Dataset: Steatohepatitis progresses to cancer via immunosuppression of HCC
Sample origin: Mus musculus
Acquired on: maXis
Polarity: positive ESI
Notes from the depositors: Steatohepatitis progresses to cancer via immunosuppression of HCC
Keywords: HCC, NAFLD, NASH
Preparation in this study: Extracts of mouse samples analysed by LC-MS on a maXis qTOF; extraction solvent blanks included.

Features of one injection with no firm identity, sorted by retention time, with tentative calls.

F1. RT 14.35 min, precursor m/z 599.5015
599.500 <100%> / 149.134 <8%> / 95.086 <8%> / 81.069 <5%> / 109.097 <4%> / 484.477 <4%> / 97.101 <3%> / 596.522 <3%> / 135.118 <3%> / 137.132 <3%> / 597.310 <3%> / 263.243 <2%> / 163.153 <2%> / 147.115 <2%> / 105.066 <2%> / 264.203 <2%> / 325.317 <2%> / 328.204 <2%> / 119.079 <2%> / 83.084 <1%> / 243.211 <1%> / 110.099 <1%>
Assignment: Tentative composition C39H67O4+. This scan alone may not settle the call.

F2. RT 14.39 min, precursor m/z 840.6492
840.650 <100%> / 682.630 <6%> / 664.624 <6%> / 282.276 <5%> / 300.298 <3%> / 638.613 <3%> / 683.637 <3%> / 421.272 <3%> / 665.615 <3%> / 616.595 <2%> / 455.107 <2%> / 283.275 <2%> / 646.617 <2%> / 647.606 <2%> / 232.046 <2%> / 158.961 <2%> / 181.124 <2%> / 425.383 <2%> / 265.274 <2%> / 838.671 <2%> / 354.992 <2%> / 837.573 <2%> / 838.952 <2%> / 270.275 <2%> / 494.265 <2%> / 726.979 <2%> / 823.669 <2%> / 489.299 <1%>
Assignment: Tentatively the lipid HexCer 42:3;O4 (C48H89NO10, [M+H]+). This scan alone may not settle the call. Estimated probability 0.68.
Peak formulas, by exact mass: 270.275 C17H36NO+ | 282.276 C18H36NO+ | 489.299 C25H45O9+ | 616.595 C41H78NO2+ | 638.613 C44H80NO+ | 646.617 C46H80N+ (loss of C2H10O10) | 647.606 C46H79O+ (loss of C2H11NO9) | 665.615 C46H81O2+ (loss of C2H9NO8) | 682.630 C42H84NO5+ (loss of C6H6O5) | 840.650 precursor

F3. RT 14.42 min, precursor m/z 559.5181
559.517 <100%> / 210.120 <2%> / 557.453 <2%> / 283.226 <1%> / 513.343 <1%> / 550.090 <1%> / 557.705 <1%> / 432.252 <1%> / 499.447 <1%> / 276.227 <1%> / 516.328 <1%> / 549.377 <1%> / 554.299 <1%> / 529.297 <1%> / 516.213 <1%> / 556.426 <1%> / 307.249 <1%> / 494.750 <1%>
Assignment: The ion is C34H68N2NaO2+. This ion alone may not settle the call.
